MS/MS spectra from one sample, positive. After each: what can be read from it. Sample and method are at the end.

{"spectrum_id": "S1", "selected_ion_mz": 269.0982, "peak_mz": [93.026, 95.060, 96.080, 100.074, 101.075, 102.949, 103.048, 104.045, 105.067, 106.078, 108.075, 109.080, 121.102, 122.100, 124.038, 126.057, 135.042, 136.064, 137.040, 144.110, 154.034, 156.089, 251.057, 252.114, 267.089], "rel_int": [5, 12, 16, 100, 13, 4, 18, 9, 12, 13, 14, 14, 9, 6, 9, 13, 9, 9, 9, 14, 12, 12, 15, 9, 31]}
Fragments with one fitting formula: 121.102 C9H13+, 103.048 C3H7N2O2+. Formula: undetermined. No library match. Elutes at 3.9 min.

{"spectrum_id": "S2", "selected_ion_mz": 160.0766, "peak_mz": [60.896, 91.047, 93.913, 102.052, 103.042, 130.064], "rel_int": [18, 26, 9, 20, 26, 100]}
C10H10NO+; most likely C10H9NO as [M+H]+. No structure assigned. (p = 0.85). Elutes at 5.9 min.
Fragment ions: 130.064 C9H8N+ (CH2O lost)
Chance of each structure for C10H9NO [M+H]+: quinolin-4-ylmethanol, OCc1ccnc2ccccc12, p=35%; none of these, p=65%

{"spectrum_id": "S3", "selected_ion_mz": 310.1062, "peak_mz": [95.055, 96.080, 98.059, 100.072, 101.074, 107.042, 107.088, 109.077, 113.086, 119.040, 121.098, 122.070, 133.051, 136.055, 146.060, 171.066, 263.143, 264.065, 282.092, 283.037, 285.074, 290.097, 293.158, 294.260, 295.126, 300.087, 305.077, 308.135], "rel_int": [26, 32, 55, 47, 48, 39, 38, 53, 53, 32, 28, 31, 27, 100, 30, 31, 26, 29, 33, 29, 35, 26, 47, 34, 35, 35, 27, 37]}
Precursor loses HF to 290.097, C2H6O to 264.065. Fragments with one fitting formula: 109.077 C6H9N2+. Formula: undetermined. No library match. Elutes at 4.0 min.

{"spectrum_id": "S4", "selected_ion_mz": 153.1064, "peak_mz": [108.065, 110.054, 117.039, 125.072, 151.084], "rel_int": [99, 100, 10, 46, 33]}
Formula: undetermined. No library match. Elutes at 3.4 min.

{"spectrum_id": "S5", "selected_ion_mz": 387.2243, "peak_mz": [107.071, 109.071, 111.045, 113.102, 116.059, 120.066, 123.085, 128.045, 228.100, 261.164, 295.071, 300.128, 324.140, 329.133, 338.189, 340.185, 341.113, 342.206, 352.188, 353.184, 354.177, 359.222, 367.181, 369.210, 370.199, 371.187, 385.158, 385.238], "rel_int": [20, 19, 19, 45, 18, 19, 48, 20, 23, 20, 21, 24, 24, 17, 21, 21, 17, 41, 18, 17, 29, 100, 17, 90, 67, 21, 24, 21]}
Precursor loses NH3 to 370.199, H2O to 369.210, H2O + NH3 to 352.188. Formula: undetermined. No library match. Elutes at 4.5 min.

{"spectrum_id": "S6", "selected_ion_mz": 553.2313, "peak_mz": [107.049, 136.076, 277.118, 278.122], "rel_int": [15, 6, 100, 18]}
Tentative composition C28H33N4O8+. This ion alone may not settle the call. (p = 0.61). Elutes at 4.4 min.
Fragment ions: 136.076 C8H10NO+; 107.049 C7H7O+

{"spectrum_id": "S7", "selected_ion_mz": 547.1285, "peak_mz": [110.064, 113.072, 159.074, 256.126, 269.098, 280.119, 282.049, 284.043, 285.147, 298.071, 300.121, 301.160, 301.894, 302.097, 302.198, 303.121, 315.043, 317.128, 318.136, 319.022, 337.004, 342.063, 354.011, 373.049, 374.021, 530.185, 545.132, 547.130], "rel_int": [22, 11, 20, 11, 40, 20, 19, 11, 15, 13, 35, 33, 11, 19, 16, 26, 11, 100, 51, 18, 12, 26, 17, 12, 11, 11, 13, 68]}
Fragments with one fitting formula: 113.072 C5H9N2O+. Formula: undetermined. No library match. Elutes at 4.1 min.

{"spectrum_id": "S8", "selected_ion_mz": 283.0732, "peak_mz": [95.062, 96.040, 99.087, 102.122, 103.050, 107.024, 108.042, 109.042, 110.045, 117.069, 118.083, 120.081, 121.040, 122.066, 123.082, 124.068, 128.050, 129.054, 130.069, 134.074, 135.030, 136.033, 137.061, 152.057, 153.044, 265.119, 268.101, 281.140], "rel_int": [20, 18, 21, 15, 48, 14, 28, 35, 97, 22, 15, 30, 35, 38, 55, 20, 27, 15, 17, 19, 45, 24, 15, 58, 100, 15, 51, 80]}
Fragments with one fitting formula: 123.082 C8H11O+, 95.062 C5H7N2+. Formula: undetermined. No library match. Elutes at 2.0 min.

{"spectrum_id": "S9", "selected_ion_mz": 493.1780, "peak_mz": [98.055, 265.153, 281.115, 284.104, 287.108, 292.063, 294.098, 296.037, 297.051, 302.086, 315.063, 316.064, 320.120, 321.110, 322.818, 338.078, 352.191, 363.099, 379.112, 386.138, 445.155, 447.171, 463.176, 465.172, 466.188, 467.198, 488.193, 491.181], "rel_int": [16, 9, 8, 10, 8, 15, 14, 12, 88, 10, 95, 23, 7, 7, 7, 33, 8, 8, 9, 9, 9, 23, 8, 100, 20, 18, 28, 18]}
Precursor loses CH2O2 to 447.171. Tentative formulas, best first: C30H25N2O5+ (score 0.17, explains 73%). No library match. Elutes at 6.0 min.

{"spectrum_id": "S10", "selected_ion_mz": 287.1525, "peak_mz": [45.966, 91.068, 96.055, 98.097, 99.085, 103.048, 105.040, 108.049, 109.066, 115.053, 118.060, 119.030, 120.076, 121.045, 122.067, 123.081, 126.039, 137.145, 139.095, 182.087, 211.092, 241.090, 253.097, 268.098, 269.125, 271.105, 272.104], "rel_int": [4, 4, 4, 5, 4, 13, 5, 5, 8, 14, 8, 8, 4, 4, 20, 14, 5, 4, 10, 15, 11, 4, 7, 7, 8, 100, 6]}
Fragments with one fitting formula: 123.081 C8H11O+, 103.048 C3H7N2O2+. Formula: undetermined. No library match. Elutes at 5.5 min.

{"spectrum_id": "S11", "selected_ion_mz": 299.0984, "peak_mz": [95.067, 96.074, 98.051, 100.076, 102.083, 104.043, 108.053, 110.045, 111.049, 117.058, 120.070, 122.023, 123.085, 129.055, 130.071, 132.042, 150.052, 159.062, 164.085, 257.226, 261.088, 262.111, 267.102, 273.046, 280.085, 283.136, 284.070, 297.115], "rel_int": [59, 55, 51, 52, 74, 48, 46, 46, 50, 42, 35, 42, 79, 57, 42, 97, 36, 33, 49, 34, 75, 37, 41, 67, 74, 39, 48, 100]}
Tentative composition C14H16N2NaO4+. This ion alone may not settle the call. Elutes at 4.4 min.

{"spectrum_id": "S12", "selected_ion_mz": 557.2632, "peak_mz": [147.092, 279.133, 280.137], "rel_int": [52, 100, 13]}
[2M+H]+ of C14H18N2O4, probably alpha-ribazole, Cc1cc2ncn(C3OC(CO)C(O)C3O)c2cc1C. This ion alone may not settle the call. (p = 0.71). Elutes at 5.6 min.
Fragment ions: 279.133 C14H19N2O4+; 147.092 C9H11N2+

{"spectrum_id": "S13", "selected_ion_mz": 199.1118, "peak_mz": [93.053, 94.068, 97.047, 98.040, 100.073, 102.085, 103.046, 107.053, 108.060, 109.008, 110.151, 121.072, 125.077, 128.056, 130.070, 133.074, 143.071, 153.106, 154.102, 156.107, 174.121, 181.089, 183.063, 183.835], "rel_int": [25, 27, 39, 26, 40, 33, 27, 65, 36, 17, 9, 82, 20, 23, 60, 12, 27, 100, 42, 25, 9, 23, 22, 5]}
Precursor loses CH2O2 to 153.106. Formula: undetermined. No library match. Elutes at 2.2 min.

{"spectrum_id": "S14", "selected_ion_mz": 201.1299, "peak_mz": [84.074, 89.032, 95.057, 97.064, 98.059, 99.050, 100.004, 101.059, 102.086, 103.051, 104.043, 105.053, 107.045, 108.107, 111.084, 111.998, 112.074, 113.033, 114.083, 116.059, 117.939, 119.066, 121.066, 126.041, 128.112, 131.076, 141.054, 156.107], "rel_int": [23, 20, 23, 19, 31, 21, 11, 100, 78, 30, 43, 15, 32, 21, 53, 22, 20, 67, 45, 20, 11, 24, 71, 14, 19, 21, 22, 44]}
Precursor loses CH3NO to 156.107. Formula: undetermined. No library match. Elutes at 5.1 min.

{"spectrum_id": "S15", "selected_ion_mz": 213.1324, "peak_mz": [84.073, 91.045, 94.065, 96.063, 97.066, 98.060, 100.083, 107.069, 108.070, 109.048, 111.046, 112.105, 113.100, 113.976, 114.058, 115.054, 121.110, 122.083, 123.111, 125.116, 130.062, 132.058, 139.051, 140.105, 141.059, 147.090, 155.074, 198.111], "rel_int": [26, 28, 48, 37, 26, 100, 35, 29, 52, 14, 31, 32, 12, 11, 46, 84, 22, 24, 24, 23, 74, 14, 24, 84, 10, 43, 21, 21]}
Fragments with one fitting formula: 107.069 C4H11O3+, 94.065 C6H8N+. Formula: undetermined. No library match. Elutes at 4.3 min.

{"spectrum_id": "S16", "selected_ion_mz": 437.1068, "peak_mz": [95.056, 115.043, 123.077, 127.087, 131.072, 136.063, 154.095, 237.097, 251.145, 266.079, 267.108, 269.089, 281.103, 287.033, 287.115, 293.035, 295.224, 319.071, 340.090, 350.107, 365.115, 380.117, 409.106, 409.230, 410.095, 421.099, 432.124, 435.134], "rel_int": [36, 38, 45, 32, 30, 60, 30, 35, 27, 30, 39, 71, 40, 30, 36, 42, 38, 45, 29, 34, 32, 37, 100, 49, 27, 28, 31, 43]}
Precursor loses HCN to 410.095, CO to 409.106. Formula: undetermined. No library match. Elutes at 3.9 min.

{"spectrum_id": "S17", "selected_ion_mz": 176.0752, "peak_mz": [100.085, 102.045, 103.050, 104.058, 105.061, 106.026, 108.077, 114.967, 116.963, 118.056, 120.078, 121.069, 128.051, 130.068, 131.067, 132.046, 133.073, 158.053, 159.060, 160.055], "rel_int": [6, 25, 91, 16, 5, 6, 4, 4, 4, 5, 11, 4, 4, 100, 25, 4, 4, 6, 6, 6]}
Precursor loses CH2O2 to 130.068. Fragments with one fitting formula: 100.085 C4H10N3+. Formula: undetermined. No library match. Elutes at 4.5 min.

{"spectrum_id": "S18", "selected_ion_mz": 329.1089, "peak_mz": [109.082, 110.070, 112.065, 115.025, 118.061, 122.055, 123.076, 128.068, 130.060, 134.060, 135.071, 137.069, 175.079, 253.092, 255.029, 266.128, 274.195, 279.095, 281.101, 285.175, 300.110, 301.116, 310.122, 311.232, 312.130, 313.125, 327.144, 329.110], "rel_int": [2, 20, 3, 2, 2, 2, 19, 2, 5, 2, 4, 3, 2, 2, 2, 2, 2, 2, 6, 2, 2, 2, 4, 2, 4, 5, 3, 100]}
Precursor loses CH4S to 281.101. Tentative formulas, best first: C12H17N4O7+ (score 0.09, explains 60%). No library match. Elutes at 5.4 min.

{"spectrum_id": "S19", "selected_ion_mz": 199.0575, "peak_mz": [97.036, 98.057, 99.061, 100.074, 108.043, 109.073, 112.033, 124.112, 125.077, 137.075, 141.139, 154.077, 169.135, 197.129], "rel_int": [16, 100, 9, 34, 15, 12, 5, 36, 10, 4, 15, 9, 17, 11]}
Formula: undetermined. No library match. Elutes at 6.1 min.

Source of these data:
Organism or sample type: Bacteria (unidentified marine isolate)
Instrument: micrOTOF-Q II
Preparation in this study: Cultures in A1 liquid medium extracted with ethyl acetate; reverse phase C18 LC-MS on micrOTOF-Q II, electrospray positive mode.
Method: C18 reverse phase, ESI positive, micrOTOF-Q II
Material: bacterial culture extract
Medium: A1 liquid medium
Extract: ethyl acetate
Insecticidal activity class: C
Study: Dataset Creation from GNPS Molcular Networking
Keywords: Marine, Bacteria
